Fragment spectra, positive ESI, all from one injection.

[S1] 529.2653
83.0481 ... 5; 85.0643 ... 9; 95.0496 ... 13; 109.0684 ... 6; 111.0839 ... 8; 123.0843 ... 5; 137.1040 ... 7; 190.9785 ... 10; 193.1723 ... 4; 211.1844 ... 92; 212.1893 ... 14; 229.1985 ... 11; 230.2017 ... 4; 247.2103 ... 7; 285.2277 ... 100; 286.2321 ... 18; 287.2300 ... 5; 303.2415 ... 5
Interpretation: Low-mass fragments fit 95.0496 C6H7O+, 85.0643 C5H9O+. Eluted at 3.6 min.

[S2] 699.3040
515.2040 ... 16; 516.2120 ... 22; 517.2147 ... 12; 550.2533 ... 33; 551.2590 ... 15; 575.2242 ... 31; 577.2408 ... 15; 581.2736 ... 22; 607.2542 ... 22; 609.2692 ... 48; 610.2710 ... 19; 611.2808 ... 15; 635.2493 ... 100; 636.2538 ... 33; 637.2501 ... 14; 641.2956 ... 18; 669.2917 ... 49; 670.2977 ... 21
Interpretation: Neutral losses: CH2O to 669.2917. Eluted at 3.9 min.

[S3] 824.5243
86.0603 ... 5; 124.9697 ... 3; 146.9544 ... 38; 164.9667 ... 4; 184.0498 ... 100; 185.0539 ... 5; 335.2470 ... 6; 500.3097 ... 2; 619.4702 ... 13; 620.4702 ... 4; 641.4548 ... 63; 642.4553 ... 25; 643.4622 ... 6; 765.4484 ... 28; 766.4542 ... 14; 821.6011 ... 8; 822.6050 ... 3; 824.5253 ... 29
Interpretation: Neutral losses: C3H9N to 765.4484. Low-mass fragments fit 86.0603 C4H8NO+. Eluted at 4.5 min.

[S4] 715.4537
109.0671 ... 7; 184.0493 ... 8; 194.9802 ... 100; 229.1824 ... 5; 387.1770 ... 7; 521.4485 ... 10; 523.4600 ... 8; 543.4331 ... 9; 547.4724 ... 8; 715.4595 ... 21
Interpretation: Best ion formula, uncertain: C36H69NaO10P+. Another ion of the same compound would help confirm this. Eluted at 7.4 min.

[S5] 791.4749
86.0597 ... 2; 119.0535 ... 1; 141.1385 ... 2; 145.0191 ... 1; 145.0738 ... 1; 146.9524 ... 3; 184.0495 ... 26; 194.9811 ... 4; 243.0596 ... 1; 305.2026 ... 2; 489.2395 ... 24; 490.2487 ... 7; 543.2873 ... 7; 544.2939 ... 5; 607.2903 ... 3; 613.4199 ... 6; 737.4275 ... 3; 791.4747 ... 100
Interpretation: Low-mass fragments fit 141.1385 C8H17N2+, 86.0597 C4H8NO+. Eluted at 4.2 min.

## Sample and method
Organism: Pseudo-nitzschia multistriata
MS platform: impact HD
Preparation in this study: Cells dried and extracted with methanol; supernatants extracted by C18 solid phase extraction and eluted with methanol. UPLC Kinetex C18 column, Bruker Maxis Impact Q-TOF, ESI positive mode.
Material: cells (endometabolome)
Dataset: Pseudo-nitzschia multistriata
Tags: Pseudo-nitzschia, Natural Products, Endometabolome, Exometabolome
